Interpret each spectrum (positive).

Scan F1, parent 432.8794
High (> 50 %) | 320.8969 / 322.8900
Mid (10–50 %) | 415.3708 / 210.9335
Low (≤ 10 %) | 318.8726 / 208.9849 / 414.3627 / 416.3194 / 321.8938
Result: Likely inorganic or metal-containing ion. Confidence 0.65. Elutes at 77.3 min.

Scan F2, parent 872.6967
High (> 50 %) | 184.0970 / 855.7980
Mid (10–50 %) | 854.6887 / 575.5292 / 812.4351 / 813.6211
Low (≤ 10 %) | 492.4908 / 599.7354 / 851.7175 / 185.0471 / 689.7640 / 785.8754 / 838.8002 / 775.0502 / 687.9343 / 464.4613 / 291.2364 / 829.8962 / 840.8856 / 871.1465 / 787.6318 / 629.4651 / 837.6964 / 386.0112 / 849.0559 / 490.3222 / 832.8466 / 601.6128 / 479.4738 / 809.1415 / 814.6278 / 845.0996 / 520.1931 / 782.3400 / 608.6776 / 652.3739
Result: Precursor loses H2O to 854.6887, C3H9N to 813.6211. Elutes at 77.5 min.

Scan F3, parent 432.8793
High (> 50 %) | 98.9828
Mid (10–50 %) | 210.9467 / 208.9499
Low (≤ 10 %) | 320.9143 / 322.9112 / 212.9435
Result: Likely inorganic or metal-containing ion. Confidence 0.80. Elutes at 78.3 min.

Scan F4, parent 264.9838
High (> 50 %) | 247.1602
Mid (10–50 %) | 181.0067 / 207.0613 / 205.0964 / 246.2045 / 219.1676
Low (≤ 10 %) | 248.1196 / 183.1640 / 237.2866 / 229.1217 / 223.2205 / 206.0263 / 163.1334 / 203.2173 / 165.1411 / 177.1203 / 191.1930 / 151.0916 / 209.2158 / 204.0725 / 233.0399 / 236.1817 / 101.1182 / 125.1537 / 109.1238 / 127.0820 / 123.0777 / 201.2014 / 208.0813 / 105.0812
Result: Likely inorganic or metal-containing ion. This scan alone may not settle the call. Confidence 0.78. Elutes at 77.8 min.

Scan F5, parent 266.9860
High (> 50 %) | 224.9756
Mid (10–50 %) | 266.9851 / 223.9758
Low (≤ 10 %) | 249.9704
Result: Likely inorganic or metal-containing ion. Confidence 0.80. Elutes at 77.7 min.

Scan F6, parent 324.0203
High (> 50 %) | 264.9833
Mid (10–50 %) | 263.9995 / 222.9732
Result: Likely inorganic or metal-containing ion. This scan alone may not settle the call. Confidence 0.78. Elutes at 78.2 min.

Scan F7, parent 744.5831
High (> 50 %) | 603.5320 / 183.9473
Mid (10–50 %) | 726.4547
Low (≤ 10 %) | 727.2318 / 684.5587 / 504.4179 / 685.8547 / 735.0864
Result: Ranked ion formulas (unconfirmed): C42H84NO5P2+, score 0.08. Elutes at 77.5 min.

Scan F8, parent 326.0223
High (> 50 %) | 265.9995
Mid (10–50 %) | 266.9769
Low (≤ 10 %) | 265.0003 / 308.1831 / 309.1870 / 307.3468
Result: Likely inorganic or metal-containing ion. This scan alone may not settle the call. Confidence 0.78. Elutes at 78.0 min.

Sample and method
Organism or sample type: Homo sapiens
Instrument: LTQ Orbitrap Velos
Run details: extract: MPLEx chloroform/methanol, organic phase (lipids); material: cultured lung cells, lipid extract; treatment: mock infection; strain: Calu-3; method: lipidomics LC-MS/MS, positive mode, C18 column, LTQ Orbitrap Velos; time: 12 h
Data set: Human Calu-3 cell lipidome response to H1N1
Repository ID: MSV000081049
